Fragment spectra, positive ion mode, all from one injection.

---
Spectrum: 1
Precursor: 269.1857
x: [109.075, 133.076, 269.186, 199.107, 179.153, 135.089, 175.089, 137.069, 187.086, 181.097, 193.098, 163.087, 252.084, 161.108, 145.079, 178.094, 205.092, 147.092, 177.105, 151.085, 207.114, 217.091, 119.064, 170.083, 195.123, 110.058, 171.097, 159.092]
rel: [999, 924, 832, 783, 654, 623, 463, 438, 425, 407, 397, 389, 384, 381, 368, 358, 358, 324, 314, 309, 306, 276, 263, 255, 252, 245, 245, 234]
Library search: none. Ranked ion formulas (unconfirmed): C14H25N2O3+ 0.30. Retention time: 3.2 min.

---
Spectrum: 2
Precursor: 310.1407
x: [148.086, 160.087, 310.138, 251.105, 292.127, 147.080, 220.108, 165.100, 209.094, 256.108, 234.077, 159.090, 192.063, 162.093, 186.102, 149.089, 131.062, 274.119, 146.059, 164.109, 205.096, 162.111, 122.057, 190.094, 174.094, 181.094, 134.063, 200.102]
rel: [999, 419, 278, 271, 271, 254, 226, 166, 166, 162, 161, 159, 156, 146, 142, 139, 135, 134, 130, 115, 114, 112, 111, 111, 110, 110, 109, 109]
annotation: ["C8H10N3+", "C9H10N3+", "C14H20N3O5+ (precursor)", null, "C14H18N3O4+ loss of H2O", "C10H11O+", "C11H14N3O2+ loss of C3H6O3", null, "C13H11N3+•", "C14H14N3O2+ loss of 3 H2O", "C12H12NO4+ loss of C2H8N2O", null, null, null, "C11H12N3+", null, null, "C14H16N3O3+ loss of 2 H2O", "C9H8NO+", null, "C11H13N2O2+", "C7H16NO3+", null, null, null, null, null, "C8H14N3O3+"]
Ion formula probably C14H20N3O5+. (p = 0.57). Retention time: 3.3 min.
Chance of each structure for C14H19N3O5 [M+H]+: Cn1cc2cc(NCC(=O)C(O)C(O)C(O)CO)ccc2n1 (in silico) 0.13; something else 0.87

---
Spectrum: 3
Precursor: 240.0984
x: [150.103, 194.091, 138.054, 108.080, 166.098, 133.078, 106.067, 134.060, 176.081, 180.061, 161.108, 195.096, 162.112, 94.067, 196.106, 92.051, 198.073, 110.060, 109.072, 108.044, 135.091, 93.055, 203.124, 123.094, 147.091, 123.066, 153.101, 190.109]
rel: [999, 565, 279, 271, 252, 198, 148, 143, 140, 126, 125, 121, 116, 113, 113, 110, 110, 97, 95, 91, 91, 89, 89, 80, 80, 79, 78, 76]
annotation: ["C8H12N3+ loss of C2H2O4", "C9H12N3O2+ loss of CH2O2", null, "C7H10N+", "C8H12N3O+ loss of C2H2O3", null, null, "C8H8NO+", "C9H10N3O+ loss of CH2O2 + H2O", null, null, null, null, null, "C9H14N3O2+ loss of CO2", null, null, "C6H8NO+", null, "C6H6NO+", "C8H11N2+", "C3H9O3+", null, null, "C9H11N2+ loss of CH3NO4", "C4H11O4+", "C8H13N2O+ loss of C2HNO3", null]
Ion formula probably C10H14N3O4+. (p = 0.59). Retention time: 3.3 min.
Chance of each structure for C10H13N3O4 [M+H]+: NC(Cn1c2c(c(=O)[nH]c1=O)CCC2)C(=O)O 0.29; something else 0.71

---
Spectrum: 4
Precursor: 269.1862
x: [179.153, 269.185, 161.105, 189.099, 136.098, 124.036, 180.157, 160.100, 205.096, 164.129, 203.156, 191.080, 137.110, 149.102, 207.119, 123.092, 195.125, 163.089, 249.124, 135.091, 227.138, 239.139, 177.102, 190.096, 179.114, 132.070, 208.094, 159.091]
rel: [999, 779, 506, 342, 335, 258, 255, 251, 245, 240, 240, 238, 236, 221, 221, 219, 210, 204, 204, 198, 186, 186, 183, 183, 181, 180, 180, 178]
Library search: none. Formula: undetermined. Small ions: 123.092 C7H11N2+. Retention time: 3.4 min.

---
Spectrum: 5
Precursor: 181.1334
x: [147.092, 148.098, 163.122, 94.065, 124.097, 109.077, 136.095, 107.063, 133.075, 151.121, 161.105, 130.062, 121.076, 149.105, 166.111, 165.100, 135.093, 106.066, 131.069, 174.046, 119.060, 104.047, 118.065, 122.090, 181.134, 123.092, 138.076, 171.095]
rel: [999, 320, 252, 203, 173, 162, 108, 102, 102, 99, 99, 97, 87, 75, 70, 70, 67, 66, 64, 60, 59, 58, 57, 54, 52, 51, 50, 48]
annotation: ["C9H11N2+ loss of CH6O", null, "C10H15N2+ loss of H2O", "C6H8N+ loss of C4H9NO", null, null, null, null, "C8H9N2+ loss of C2H8O", null, null, null, "C7H9N2+ loss of C3H8O", null, null, null, "C8H11N2+ loss of C2H6O", "C7H8N+ loss of C3H9NO", null, null, "C7H7N2+ loss of C3H10O", null, "C8H8N+ loss of C2H9NO", null, "C10H17N2O+ (precursor)", "C7H11N2+ loss of C3H6O", null, null]
Ion C10H17N2O+, likely [M+H]+ of C10H16N2O; structure open. This scan alone may not settle the call. (p = 0.77). Retention time: 3.5 min.

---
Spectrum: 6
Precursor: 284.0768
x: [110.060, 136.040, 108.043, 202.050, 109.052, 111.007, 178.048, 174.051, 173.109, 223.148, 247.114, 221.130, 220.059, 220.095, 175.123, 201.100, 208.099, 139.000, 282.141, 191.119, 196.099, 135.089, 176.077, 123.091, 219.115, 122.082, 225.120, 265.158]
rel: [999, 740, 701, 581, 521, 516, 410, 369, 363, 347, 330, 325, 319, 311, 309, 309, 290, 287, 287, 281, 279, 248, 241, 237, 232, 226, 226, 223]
Ion formula probably C12H14NO7+. Retention time: 3.5 min.

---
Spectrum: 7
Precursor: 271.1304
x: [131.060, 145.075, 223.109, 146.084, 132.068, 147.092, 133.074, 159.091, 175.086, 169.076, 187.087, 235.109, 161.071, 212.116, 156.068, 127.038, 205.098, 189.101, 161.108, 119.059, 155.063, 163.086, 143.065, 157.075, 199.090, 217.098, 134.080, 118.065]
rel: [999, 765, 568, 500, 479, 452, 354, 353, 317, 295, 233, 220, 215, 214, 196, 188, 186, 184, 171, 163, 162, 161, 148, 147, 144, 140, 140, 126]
annotation: ["C8H7N2+", null, "C11H15N2O3+ loss of CH4O2", "C9H10N2+•", "C8H8N2+•", "C9H11N2+", null, "C10H11N2+", "C10H11N2O+ loss of C2H8O4", "C11H9N2+", "C11H11N2O+ loss of CH8O4", "C12H15N2O3+ loss of 2 H2O", "C9H9N2O+", "C10H16N2O3+•", "C10H8N2+•", "C6H7O3+", "C11H13N2O2+ loss of CH6O3", "C11H13N2O+ loss of CH6O4", "C10H13N2+", "C7H7N2+", null, "C9H11N2O+", null, "C10H9N2+", null, "C12H13N2O2+ loss of 3 H2O", null, "C8H8N+"]
[M+H]+ of C12H18N2O5; a weak lead is OCC(O)C=Cc1cnc(CC(O)C(O)CO)cn1 or something close to it. (p = 0.51). Retention time: 3.6 min.
Chance of each structure for C12H18N2O5 [M+H]+: OCC(O)C=Cc1cnc(CC(O)C(O)CO)cn1 0.13; something else 0.87

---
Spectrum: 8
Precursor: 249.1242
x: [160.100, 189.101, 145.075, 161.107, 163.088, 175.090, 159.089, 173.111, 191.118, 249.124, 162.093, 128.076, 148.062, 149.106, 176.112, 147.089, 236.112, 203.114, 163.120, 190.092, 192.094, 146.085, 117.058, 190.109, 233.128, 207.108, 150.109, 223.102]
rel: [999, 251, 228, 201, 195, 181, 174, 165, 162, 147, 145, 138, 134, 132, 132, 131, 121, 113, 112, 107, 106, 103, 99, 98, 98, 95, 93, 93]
annotation: ["C10H12N2+•", "C11H13N2O+ loss of C2H4O2", "C9H9N2+", "C10H13N2+ loss of C3H4O3", "C9H11N2O+ loss of C4H6O2", null, null, null, "C11H15N2O+ loss of C2H2O2", "C13H17N2O3+ (precursor)", null, null, "C8H8N2O+•", "C9H13N2+", null, null, null, null, null, null, null, null, null, null, null, null, null, null]
Ion formula probably C13H17N2O3+. (p = 0.57). Retention time: 3.6 min.

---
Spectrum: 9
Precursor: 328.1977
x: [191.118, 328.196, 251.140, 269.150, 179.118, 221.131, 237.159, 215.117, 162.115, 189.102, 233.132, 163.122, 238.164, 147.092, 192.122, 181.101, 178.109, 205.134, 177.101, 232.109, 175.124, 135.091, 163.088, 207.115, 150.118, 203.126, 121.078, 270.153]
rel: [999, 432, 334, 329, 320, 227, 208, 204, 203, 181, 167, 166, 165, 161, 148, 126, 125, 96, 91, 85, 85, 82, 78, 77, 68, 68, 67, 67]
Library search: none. Ranked ion formulas (unconfirmed): C14H26N5O4+ 0.27. Small ions: 135.091 C8H11N2+. Retention time: 3.6 min.

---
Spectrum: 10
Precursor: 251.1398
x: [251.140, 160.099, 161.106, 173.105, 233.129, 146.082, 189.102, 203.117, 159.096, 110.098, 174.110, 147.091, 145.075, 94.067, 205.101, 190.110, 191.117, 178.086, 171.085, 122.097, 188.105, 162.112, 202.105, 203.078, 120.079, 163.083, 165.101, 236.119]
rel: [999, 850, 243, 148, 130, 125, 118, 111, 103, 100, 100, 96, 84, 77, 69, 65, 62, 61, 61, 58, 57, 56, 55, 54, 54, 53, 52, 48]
annotation: ["C13H19N2O3+ (precursor)", "C10H12N2+•", "C10H13N2+ loss of C3H6O3", null, "C13H17N2O2+ loss of H2O", "C6H12NO3+", "C11H13N2O+ loss of C2H6O2", "C12H15N2O+ loss of CH4O2", null, "C7H12N+", null, "C9H11N2+", "C9H9N2+", null, null, null, "C11H15N2O+ loss of C2H4O2", "C10H12NO2+ loss of C3H7NO", null, "C8H12N+", null, null, null, null, null, null, "C9H13N2O+ loss of C4H6O2", null]
Ion formula probably C13H19N2O3+. (p = 0.57). Retention time: 3.6 min.

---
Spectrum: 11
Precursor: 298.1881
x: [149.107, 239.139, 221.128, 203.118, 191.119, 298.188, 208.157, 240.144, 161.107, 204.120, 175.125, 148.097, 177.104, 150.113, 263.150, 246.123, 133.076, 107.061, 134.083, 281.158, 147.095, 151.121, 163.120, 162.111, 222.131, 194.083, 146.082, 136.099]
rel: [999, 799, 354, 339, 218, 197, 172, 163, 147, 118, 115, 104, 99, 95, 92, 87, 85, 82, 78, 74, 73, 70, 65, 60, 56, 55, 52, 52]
annotation: ["C9H13N2+", "C12H19N2O3+ loss of CH5N3", "C12H17N2O2+ loss of CH7N3O", "C12H15N2O+ loss of CH9N3O2", "C11H15N2O+", "C13H24N5O3+ (precursor)", "C12H20N2O+•", null, "C10H13N2+", null, null, "C6H14NO3+", null, null, "C13H19N4O2+ loss of H2O + NH3", null, "C8H9N2+", "C6H7N2+", null, null, null, null, null, null, null, null, "C6H12NO3+", null]
Ion formula probably C13H24N5O3+. (p = 0.51). Retention time: 3.6 min.

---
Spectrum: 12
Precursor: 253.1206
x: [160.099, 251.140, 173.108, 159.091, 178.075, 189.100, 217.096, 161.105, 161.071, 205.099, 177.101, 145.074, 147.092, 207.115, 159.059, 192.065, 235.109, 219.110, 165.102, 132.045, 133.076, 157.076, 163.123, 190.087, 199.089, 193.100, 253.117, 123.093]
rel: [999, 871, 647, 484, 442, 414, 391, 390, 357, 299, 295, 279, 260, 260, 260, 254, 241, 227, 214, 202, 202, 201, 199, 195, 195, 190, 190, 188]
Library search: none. Formula: undetermined. Neutral losses: H2O to 235.109, CH2O2 to 207.115, 3 H2O to 199.089, C2H4O2 to 193.100. Small ions: 163.123 C10H15N2+, 133.076 C8H9N2+, 123.093 C7H11N2+. Retention time: 3.7 min.

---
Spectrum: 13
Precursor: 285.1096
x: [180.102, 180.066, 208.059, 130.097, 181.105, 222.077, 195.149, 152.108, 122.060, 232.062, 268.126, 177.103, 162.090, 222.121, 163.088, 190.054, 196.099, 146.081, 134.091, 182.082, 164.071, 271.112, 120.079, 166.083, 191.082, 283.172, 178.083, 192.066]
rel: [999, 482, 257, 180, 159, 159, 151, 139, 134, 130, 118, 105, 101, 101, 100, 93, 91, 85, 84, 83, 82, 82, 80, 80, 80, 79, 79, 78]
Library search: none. Formula: undetermined. Small ions: 152.108 C9H14NO+, 146.081 C6H12NO3+, 130.097 C5H12N3O+. Retention time: 3.7 min.

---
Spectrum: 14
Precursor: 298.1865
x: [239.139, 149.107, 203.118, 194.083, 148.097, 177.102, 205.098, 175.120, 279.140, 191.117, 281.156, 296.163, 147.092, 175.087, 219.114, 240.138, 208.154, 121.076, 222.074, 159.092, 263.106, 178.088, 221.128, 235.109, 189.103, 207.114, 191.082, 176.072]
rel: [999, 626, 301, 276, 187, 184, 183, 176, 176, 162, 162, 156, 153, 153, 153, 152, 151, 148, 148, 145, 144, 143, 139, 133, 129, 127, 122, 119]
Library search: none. Ranked ion formulas (unconfirmed): C13H24N5O3+ 0.71. The first would be C13H23N5O3 as [M+H]+. Assuming C13H24N5O3+: fragment formulas: 239.139 C12H19N2O3+, 221.128 C12H17N2O2+, 219.114 C12H15N2O2+, 207.114 C11H15N2O2+, 205.098 C11H13N2O2+, 203.118 C12H15N2O+, 191.117 C11H15N2O+, 191.082 C10H11N2O2+, 189.103 C11H13N2O+, 177.102 C10H13N2O+, 175.087 C10H11N2O+, 159.092 C10H11N2+, 149.107 C9H13N2+, 148.097 C6H14NO3+, 147.092 C9H11N2+, 121.076 C7H9N2+. Retention time: 3.7 min.

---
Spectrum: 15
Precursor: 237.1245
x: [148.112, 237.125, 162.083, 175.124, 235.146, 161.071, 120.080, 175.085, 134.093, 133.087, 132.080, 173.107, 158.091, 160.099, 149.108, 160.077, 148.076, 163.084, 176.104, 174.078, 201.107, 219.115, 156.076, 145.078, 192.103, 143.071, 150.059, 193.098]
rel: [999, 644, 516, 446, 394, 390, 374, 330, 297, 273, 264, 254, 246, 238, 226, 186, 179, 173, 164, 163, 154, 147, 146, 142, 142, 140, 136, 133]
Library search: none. Formula: undetermined. Neutral losses: CH3NO to 192.103. Small ions: 148.112 C10H14N+, 120.080 C8H10N+. Retention time: 3.7 min.

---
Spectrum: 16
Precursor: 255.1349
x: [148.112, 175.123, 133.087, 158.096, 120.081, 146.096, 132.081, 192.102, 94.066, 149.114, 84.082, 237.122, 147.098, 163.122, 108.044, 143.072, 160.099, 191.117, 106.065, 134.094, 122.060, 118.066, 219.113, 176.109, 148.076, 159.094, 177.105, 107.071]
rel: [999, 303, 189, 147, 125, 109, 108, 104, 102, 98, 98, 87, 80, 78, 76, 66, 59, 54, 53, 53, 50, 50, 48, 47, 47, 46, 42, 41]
annotation: ["C10H14N+", "C11H15N2+ loss of CH4O4", "C6H13O3+", "C11H12N+ loss of CH7NO4", "C8H10N+", "C10H12N+", "C9H10N+", "C11H14NO2+ loss of CH5NO2", null, null, "C5H10N+", "C12H17N2O3+ loss of H2O", null, "C10H15N2+ loss of C2H4O4", "C6H6NO+", null, null, "C11H15N2O+ loss of CH2O2 + H2O", "C7H8N+", null, "C7H8NO+", "C8H8N+", "C12H15N2O2+ loss of 2 H2O", null, "C9H10NO+", null, null, "C4H11O3+"]
Ion C12H19N2O4+, likely [M+H]+ of C12H18N2O4; structure open. (p = 0.88). Retention time: 3.7 min.
Chance of each structure for C12H18N2O4 [M+H]+: pyrraline, NC(CCCCn1c(C=O)ccc1CO)C(=O)O 0.30; something else 0.70

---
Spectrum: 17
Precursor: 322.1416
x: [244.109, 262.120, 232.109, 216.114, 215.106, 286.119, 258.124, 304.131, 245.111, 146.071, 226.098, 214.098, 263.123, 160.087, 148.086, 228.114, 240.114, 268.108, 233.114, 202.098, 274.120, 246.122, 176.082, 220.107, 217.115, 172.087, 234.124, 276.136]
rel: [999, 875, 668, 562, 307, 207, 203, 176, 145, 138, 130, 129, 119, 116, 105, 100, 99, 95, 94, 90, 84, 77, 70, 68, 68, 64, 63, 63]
annotation: [null, null, null, null, "C14H15O2+", "C15H16N3O3+ loss of 2 H2O", "C14H16N3O2+ loss of CH2O2 + H2O", "C15H18N3O4+ loss of H2O", null, "C8H8N3+", "C13H12N3O+ loss of C2H8O4", "C12H12N3O+", null, "C9H10N3+", "C8H10N3+", "C13H14N3O+ loss of C2H6O4", "C14H14N3O+ loss of CH6O4", "C15H14N3O2+ loss of 3 H2O", null, "C11H12N3O+", "C14H16N3O3+ loss of CH4O2", "C13H16N3O2+ loss of C2H4O3", "C9H10N3O+", "C11H14N3O2+", null, "C10H10N3+", "C12H16N3O2+ loss of C3H4O3", "C14H18N3O3+ loss of CH2O2"]
Ion C15H20N3O5+, likely [M+H]+ of C15H19N3O5; structure open. (p = 0.98). Retention time: 3.8 min.

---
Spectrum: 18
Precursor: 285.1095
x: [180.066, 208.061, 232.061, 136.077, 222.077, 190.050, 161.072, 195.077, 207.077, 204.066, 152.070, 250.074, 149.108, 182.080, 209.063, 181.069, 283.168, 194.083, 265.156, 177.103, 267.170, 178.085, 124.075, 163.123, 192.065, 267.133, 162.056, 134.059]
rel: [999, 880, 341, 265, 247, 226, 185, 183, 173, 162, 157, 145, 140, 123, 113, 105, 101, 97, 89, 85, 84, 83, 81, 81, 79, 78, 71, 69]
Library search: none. Formula: undetermined. Neutral losses: H2O + NH3 to 250.074. Retention time: 3.8 min.

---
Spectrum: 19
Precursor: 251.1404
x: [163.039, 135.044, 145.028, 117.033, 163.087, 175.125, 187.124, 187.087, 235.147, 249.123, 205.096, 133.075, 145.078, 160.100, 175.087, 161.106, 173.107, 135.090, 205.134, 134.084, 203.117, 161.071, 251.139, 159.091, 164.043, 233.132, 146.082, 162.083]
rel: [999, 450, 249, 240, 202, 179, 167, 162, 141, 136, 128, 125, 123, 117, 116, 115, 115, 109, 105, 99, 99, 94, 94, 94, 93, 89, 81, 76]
annotation: ["C9H7O3+ loss of C4H12N2", "C8H7O2+", null, "C8H5O+", "C9H11N2O+ loss of C4H8O2", null, "C12H15N2+ loss of CH2O2 + H2O", "C11H11N2O+ loss of C2H8O2", null, null, "C11H13N2O2+ loss of C2H6O", "C8H9N2+", null, "C10H12N2+•", "C10H11N2O+ loss of C3H8O2", null, "C11H13N2+ loss of C2H6O3", null, "C12H17N2O+ loss of CH2O2", null, "C12H15N2O+ loss of CH4O2", "C9H9N2O+ loss of C4H10O2", "C13H19N2O3+ (precursor)", "C10H11N2+ loss of C3H8O3", null, null, "C6H12NO3+", null]
Likely Caffeoyl putrescin, NCCCCNC(=O)C=Cc1ccc(O)c(O)c1 or a close isomer (C13H18N2O3, [M+H]+). Likely class: Cinnamic acids and derivatives. (p = 0.77). Retention time: 3.9 min.
Chance of each structure for C13H18N2O3 [M+H]+: Caffeoyl putrescin, NCCCCNC(=O)C=Cc1ccc(O)c(O)c1 0.31; something else 0.69

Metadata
Organism or sample type: Solanum tuberosum
Acquired on: maXis Impact
Preparation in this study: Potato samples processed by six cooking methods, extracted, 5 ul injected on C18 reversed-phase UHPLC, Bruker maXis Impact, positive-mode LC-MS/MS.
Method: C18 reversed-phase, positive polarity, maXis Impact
Material: potato tuber
Strain: All Blue
Treatment: Chips
Flesh color: Purple
Project: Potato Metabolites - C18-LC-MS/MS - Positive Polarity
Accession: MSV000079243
